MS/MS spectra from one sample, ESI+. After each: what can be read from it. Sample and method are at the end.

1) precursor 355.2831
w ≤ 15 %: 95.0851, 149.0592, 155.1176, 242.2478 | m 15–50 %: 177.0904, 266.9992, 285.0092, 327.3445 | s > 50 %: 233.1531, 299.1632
Fragments with one fitting formula: 155.1176 C8H15N2O+, 95.0851 C7H11+. Eluted at 32.5 min.

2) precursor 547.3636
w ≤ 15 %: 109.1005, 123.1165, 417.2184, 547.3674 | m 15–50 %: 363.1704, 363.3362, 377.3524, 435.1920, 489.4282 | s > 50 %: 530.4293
Fragments with one fitting formula: 123.1165 C9H15+, 109.1005 C8H13+. Eluted at 32.6 min.

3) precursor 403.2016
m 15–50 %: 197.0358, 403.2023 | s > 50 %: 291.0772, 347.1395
Unassigned. Eluted at 32.9 min.

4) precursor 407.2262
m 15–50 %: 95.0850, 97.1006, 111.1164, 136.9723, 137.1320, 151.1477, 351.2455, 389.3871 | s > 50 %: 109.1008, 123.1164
Fragments with one fitting formula: 151.1477 C11H19+, 137.1320 C10H17+, 123.1164 C9H15+, 111.1164 C8H15+, 109.1008 C8H13+, 97.1006 C7H13+, 95.0850 C7H11+. Eluted at 33.0 min.

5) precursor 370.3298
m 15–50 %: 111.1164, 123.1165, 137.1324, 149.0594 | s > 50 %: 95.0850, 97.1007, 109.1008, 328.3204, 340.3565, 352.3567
Fragments with one fitting formula: 137.1324 C10H17+, 123.1165 C9H15+, 111.1164 C8H15+, 109.1008 C8H13+, 97.1007 C7H13+, 95.0850 C7H11+. Eluted at 33.1 min.

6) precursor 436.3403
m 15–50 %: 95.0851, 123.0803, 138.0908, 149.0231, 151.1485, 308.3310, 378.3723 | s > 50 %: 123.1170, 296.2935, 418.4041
Fragments with one fitting formula: 138.0908 C8H12NO+, 123.1170 C9H15+, 123.0803 C8H11O+, 95.0851 C7H11+. Eluted at 33.5 min.

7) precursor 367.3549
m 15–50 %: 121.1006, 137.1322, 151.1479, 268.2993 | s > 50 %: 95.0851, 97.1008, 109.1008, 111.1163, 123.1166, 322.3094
Fragments with one fitting formula: 151.1479 C11H19+, 137.1322 C10H17+, 123.1166 C9H15+, 121.1006 C9H13+, 111.1163 C8H15+, 109.1008 C8H13+, 97.1008 C7H13+, 95.0851 C7H11+. Eluted at 33.5 min.

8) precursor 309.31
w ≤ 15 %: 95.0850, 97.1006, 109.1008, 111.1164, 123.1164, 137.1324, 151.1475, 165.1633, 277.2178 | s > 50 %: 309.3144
Fragments with one fitting formula: 109.1008 C8H13+, 97.1006 C7H13+, 95.0850 C7H11+. Eluted at 33.6 min.

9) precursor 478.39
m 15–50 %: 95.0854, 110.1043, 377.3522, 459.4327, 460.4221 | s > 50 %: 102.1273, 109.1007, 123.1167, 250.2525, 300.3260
Fragments with one fitting formula: 123.1167 C9H15+, 109.1007 C8H13+, 102.1273 C6H16N+, 95.0854 C7H11+. Eluted at 33.6 min.

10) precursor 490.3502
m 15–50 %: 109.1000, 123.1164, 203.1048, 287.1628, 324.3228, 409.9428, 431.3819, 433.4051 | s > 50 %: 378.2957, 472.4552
Fragments with one fitting formula: 123.1164 C9H15+. Eluted at 33.7 min.

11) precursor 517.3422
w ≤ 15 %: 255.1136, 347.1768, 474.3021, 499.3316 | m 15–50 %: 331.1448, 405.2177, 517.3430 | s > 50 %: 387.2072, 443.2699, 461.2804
Unassigned. Eluted at 33.8 min.

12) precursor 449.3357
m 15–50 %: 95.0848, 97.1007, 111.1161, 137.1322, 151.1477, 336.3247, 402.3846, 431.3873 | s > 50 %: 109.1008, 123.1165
Fragments with one fitting formula: 151.1477 C11H19+, 137.1322 C10H17+, 123.1165 C9H15+, 111.1161 C8H15+, 109.1008 C8H13+, 97.1007 C7H13+, 95.0848 C7H11+. Eluted at 34.0 min.

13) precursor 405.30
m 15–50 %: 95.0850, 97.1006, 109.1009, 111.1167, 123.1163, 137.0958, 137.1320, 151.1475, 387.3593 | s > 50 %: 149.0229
Fragments with one fitting formula: 151.1475 C11H19+, 137.1320 C10H17+, 137.0958 C9H13O+, 123.1163 C9H15+, 111.1167 C8H15+, 109.1009 C8H13+, 97.1006 C7H13+, 95.0850 C7H11+. Eluted at 34.3 min.

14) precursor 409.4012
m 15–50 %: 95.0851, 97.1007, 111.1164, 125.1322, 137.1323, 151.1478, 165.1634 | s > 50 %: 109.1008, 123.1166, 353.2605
Fragments with one fitting formula: 165.1634 C12H21+, 151.1478 C11H19+, 137.1323 C10H17+, 125.1322 C9H17+, 123.1166 C9H15+, 111.1164 C8H15+, 109.1008 C8H13+, 97.1007 C7H13+, 95.0851 C7H11+. Eluted at 34.4 min.

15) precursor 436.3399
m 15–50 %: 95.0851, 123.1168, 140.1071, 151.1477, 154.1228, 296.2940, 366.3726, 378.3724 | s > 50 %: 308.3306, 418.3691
Fragments with one fitting formula: 154.1228 C9H16NO+, 151.1477 C11H19+, 140.1071 C8H14NO+, 123.1168 C9H15+, 95.0851 C7H11+. Eluted at 34.5 min.

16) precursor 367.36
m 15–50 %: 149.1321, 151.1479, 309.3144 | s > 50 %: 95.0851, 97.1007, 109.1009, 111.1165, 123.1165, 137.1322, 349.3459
Fragments with one fitting formula: 151.1479 C11H19+, 149.1321 C11H17+, 137.1322 C10H17+, 123.1165 C9H15+, 111.1165 C8H15+, 109.1009 C8H13+, 97.1007 C7H13+, 95.0851 C7H11+. Eluted at 34.5 min.

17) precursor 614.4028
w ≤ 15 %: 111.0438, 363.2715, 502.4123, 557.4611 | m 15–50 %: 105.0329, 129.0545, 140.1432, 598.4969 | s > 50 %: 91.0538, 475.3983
Fragments with one fitting formula: 140.1432 C9H18N+, 129.0545 C6H9O3+, 111.0438 C6H7O2+, 91.0538 C7H7+. Often a marker: 91.0538 (benzyl or tropylium); isomers are possible. Eluted at 34.8 min.

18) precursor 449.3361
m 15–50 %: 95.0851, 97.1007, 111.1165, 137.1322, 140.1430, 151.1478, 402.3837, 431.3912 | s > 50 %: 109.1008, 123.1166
Fragments with one fitting formula: 151.1478 C11H19+, 140.1430 C9H18N+, 137.1322 C10H17+, 123.1166 C9H15+, 111.1165 C8H15+, 109.1008 C8H13+, 97.1007 C7H13+, 95.0851 C7H11+. Eluted at 35.0 min.

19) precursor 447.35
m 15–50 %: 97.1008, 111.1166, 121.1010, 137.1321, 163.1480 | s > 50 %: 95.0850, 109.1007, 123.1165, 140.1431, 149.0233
Fragments with one fitting formula: 163.1480 C12H19+, 140.1431 C9H18N+, 137.1321 C10H17+, 123.1165 C9H15+, 121.1010 C9H13+, 111.1166 C8H15+, 109.1007 C8H13+, 97.1008 C7H13+, 95.0850 C7H11+. Eluted at 35.1 min.

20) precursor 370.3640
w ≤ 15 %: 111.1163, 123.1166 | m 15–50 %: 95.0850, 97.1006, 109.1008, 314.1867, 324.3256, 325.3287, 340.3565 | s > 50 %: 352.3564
Fragments with one fitting formula: 123.1166 C9H15+, 111.1163 C8H15+, 109.1008 C8H13+, 97.1006 C7H13+, 95.0850 C7H11+. Eluted at 35.4 min.

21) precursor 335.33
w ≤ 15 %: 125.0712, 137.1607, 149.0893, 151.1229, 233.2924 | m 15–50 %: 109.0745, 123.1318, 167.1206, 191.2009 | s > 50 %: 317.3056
Fragments with one fitting formula: 125.0712 C6H9N2O+. Eluted at 35.5 min.

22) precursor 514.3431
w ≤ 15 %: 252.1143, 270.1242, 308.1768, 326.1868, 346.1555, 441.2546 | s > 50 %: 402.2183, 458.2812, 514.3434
No annotation. Eluted at 35.7 min.

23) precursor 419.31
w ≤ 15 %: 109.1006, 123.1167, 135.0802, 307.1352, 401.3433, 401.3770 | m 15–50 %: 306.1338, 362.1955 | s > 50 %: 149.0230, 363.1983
Fragments with one fitting formula: 135.0802 C9H11O+, 123.1167 C9H15+, 109.1006 C8H13+. Eluted at 36.0 min.

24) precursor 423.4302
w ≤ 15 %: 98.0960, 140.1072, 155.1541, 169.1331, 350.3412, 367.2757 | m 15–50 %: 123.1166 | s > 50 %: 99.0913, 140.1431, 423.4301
Fragments with one fitting formula: 169.1331 C9H17N2O+, 155.1541 C9H19N2+, 140.1431 C9H18N+, 140.1072 C8H14NO+, 123.1166 C9H15+, 99.0913 C5H11N2+, 98.0960 C6H12N+. Eluted at 36.5 min.

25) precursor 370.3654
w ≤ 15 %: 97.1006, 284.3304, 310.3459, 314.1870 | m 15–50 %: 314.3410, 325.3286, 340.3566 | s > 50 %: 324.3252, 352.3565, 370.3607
Fragments with one fitting formula: 97.1006 C7H13+. Eluted at 36.6 min.

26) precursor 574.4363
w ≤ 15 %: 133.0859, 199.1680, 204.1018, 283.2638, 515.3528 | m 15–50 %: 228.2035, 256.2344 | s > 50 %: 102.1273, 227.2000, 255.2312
Fragments with one fitting formula: 133.0859 C6H13O3+, 102.1273 C6H16N+. Eluted at 36.7 min.

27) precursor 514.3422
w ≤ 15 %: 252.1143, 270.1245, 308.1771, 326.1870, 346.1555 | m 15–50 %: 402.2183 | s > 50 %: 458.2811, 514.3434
Not annotated. Eluted at 36.8 min.

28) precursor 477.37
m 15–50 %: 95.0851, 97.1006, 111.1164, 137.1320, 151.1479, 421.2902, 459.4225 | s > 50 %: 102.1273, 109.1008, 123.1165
Fragments with one fitting formula: 151.1479 C11H19+, 137.1320 C10H17+, 123.1165 C9H15+, 111.1164 C8H15+, 109.1008 C8H13+, 102.1273 C6H16N+, 97.1006 C7H13+, 95.0851 C7H11+. Eluted at 36.8 min.

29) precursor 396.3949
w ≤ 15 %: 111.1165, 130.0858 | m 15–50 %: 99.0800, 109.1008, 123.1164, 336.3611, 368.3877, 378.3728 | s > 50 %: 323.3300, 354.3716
Fragments with one fitting formula: 130.0858 C6H12NO2+, 123.1164 C9H15+, 111.1165 C8H15+, 109.1008 C8H13+, 99.0800 C6H11O+. Eluted at 36.9 min.

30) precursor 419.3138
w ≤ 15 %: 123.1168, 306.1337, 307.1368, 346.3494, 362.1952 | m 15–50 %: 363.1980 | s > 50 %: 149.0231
Not annotated. Eluted at 37.0 min.

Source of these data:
Organism: Homo sapiens
Instrument: LTQ Orbitrap Velos
Study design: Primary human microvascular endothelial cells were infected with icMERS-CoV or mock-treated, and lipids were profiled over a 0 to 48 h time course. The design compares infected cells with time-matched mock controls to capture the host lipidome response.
Run details: extract: MPLEx chloroform phase (lipids); treatment: mock infection; material: primary human microvascular endothelial cells; time: 48 h; method: lipidomics, positive mode, HSS T3 column, LTQ Orbitrap Velos
Project: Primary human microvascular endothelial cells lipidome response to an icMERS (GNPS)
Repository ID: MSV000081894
